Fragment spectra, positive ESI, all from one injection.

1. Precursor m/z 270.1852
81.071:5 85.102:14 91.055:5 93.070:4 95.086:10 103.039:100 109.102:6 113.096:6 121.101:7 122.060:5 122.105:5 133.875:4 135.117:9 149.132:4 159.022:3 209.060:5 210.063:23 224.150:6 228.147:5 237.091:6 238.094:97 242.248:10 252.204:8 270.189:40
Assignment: The ion is C18H24NO+. A better scan would help confirm this. Retention time: 10.2 min.

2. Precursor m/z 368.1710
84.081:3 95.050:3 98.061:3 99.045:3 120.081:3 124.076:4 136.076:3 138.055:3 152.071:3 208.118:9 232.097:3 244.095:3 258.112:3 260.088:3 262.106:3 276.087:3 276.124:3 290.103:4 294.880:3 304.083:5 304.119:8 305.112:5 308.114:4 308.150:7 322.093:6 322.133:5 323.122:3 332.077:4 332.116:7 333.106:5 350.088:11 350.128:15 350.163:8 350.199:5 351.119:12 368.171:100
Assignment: Neutral losses: H2O to 350.163, C2H4O2 to 308.150. Small ions: 152.071 C8H10NO2+, 138.055 C7H8NO2+, 136.076 C8H10NO+, 124.076 C7H10NO+, 120.081 C8H10N+, 99.045 C5H7O2+, 98.061 C5H8NO+, 95.050 C6H7O+, 84.081 C5H10N+. Possible markers: 136.076 (tyrosine immonium), 120.081 (phenylalanine immonium), 84.081 (lysine or pipecolate immonium). Retention time: 0.6 min.

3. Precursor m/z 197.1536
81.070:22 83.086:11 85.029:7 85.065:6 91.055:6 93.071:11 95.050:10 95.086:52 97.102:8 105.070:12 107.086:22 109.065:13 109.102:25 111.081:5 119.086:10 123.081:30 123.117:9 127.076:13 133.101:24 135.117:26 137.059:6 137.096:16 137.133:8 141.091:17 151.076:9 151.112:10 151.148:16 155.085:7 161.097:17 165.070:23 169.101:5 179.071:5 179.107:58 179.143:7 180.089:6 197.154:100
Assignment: The ion is C12H21O2+. Retention time: 9.6 min.
Peak assignments: m/z 81.070 C6H9+ (C6H12O2 lost); m/z 83.086 C6H11+ (C6H10O2 lost); m/z 85.029 C4H5O2+ (C8H16 lost); m/z 85.065 C5H9O+ (C7H12O lost); m/z 91.055 C7H7+ (C5H14O2 lost); m/z 93.071 C7H9+ (C5H12O2 lost); m/z 95.050 C6H7O+ (C6H14O lost); m/z 95.086 C7H11+ (C5H10O2 lost); m/z 97.102 C7H13+ (C5H8O2 lost); m/z 105.070 C8H9+ (C4H12O2 lost); m/z 107.086 C8H11+ (C4H10O2 lost); m/z 109.065 C7H9O+ (C5H12O lost); m/z 109.102 C8H13+ (C4H8O2 lost); m/z 111.081 C7H11O+ (C5H10O lost); m/z 119.086 C9H11+ (C3H10O2 lost); m/z 123.081 C8H11O+ (C4H10O lost); m/z 123.117 C9H15+ (C3H6O2 lost); m/z 127.076 C7H11O2+ (C5H10 lost); m/z 133.101 C10H13+ (C2H8O2 lost); m/z 135.117 C10H15+ (C2H6O2 lost); m/z 137.096 C9H13O+ (C3H8O lost); m/z 137.133 C10H17+ (C2H4O2 lost); m/z 141.091 C8H13O2+ (C4H8 lost); m/z 151.112 C10H15O+ (C2H6O lost); m/z 151.148 C11H19+ (CH2O2 lost); m/z 179.143 C12H19O+ (H2O lost); m/z 197.154 C12H21O2+ (precursor)

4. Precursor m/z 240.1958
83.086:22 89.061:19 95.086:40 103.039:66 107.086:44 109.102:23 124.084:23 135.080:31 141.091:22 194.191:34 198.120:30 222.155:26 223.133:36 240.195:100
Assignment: Tentative composition C14H26NO2+. Retention time: 8.1 min.

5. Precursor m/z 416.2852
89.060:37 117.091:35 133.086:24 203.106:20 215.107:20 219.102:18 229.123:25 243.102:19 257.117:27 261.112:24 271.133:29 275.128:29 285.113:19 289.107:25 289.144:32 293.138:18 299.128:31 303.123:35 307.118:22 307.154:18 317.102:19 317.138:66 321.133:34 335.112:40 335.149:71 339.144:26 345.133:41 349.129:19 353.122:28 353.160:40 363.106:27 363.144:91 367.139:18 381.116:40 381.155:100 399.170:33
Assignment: The ion is C18H42NO9+. A better scan would help confirm this. Some main peaks are unassigned, so the spectrum may be mixed. Retention time: 4.8 min.

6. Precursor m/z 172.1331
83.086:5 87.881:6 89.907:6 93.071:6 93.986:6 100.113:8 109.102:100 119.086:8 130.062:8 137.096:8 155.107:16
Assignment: C9H18NO2+; most likely C9H14O2 as [M+NH4]+. No structure assigned. Retention time: 10.8 min.
Peak assignments: m/z 83.086 C6H11+ (C3H7NO2 lost); m/z 93.071 C7H9+ (C2H9NO2 lost); m/z 109.102 C8H13+ (CH5NO2 lost); m/z 119.086 C9H11+ (2 H2O + NH3 lost); m/z 137.096 C9H13O+ (H2O + NH3 lost); m/z 155.107 C9H15O2+ (NH3 lost)

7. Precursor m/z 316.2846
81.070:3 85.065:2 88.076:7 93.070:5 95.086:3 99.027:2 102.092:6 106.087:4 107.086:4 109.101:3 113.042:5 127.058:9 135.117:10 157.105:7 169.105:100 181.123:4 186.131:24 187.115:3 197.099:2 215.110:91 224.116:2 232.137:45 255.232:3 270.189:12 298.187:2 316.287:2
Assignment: Tentative composition C18H38NO3+. Some main peaks are unassigned, so the spectrum may be mixed. Retention time: 9.9 min.

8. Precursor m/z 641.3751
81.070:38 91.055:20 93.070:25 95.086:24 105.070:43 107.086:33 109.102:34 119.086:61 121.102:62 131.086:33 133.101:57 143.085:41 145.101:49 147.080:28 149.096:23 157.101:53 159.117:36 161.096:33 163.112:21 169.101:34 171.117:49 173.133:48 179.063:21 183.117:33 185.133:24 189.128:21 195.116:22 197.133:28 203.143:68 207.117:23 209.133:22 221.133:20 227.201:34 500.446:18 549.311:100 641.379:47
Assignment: Small ions: 173.133 C13H17+, 171.117 C13H15+, 163.112 C11H15O+, 157.101 C12H13+, 149.096 C10H13O+, 147.080 C10H11O+, 145.101 C11H13+, 143.085 C11H11+, 133.101 C10H13+, 131.086 C10H11+, 121.102 C9H13+, 119.086 C9H11+, 109.102 C8H13+, 107.086 C8H11+, 105.070 C8H9+, 95.086 C7H11+, 93.070 C7H9+, 91.055 C7H7+, 81.070 C6H9+. Possible markers: 91.055 (benzyl or tropylium). Retention time: 10.5 min.

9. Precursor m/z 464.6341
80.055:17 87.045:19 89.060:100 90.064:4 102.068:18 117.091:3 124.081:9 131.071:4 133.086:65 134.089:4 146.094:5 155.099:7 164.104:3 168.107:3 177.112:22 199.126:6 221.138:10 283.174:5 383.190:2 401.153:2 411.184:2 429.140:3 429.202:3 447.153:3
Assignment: Small ions: 133.086 C6H13O3+, 89.060 C4H9O2+, 87.045 C4H7O2+. Possible markers: 133.086 (polyethylene glycol unit), 89.060 (polyethylene glycol unit). Retention time: 6.1 min.

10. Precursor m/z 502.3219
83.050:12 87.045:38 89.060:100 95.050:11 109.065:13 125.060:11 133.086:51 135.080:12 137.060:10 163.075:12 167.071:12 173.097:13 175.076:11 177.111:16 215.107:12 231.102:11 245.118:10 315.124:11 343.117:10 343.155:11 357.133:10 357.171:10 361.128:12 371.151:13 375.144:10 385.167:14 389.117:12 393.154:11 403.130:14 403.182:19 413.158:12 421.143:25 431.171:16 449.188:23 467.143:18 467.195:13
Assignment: The ion is C22H48NO11+. A better scan would help confirm this. Retention time: 5.0 min.
Peak assignments: m/z 83.050 C5H7O+; m/z 87.045 C4H7O2+; m/z 89.060 C4H9O2+; m/z 95.050 C6H7O+; m/z 109.065 C7H9O+; m/z 125.060 C7H9O2+; m/z 133.086 C6H13O3+; m/z 135.080 C9H11O+; m/z 137.060 C8H9O2+; m/z 163.075 C10H11O2+; m/z 167.071 C9H11O3+; m/z 173.097 C12H13O+; m/z 175.076 C11H11O2+; m/z 215.107 C14H15O2+; m/z 231.102 C14H15O3+; m/z 245.118 C15H17O3+
Chance of each structure: NCCOCCOCCOCCOCCOCCOCCOCCOCCOCCOCCO as [M+H]+ 0.13; C=COCCOCCOCCOCCOCCOCCOCCOCCOCCOCCO as [M+NH4]+ 0.12; 1,4,7,10,13,16,19,22,25,28,31-undecaoxacyclotritriacontane, C1COCCOCCOCCOCCOCCOCCOCCOCCOCCOCCO1 as [M+NH4]+ 0.05; CC(C)(C)OC(=O)COCCOCCOCCOCCOCCOCCOCCOCCO as [M+NH4]+ 0.03; not listed 0.67

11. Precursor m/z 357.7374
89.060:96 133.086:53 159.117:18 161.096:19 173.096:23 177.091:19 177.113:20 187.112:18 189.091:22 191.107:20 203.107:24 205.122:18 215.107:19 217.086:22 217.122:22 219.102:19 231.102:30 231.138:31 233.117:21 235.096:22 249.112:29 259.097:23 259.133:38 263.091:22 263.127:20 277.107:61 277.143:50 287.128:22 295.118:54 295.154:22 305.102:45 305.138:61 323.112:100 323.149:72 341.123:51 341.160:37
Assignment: Small ions: 133.086 C6H13O3+, 89.060 C4H9O2+. Possible markers: 133.086 (polyethylene glycol unit), 89.060 (polyethylene glycol unit). Retention time: 4.9 min.

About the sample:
Source given for the study: environmental samples
Mass spectrometer: Q Exactive
Study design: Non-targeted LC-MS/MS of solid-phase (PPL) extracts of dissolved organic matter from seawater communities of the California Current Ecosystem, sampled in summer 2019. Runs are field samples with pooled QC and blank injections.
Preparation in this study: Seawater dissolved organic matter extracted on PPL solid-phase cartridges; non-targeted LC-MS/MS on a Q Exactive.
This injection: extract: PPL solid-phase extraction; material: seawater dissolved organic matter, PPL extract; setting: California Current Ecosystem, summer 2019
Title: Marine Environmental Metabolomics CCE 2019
